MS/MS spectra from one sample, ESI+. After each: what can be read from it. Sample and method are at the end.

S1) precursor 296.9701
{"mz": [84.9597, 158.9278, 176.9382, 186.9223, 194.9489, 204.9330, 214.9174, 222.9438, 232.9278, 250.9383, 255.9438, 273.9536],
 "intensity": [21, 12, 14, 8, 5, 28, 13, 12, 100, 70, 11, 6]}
Likely inorganic or metal-containing ion. Eluted at 7.0 min.

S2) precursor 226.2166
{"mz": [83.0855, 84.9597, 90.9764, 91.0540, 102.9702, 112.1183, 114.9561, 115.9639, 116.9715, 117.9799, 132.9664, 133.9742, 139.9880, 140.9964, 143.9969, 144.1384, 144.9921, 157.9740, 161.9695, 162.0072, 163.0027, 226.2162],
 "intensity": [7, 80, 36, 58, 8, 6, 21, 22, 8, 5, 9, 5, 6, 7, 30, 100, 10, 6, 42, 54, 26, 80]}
Tentative composition C14H28NO+. The call may need more than this one scan. Much of the strong signal is not assigned to this ion. Eluted at 6.9 min.

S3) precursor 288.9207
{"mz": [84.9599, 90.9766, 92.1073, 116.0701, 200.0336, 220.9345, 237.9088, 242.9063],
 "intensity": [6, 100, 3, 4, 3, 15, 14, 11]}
Likely inorganic or metal-containing ion. Eluted at 6.9 min.

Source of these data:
Source given for the study: food fermentation metagenome
MS platform: Q Exactive
Preparation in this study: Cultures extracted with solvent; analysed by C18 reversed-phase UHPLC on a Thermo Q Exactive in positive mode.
Method: C18 RP-UHPLC positive, Q Exactive
Study: cheese cultures - Jan 2018
Tags: cheese, bacteria, fungi, untargeted
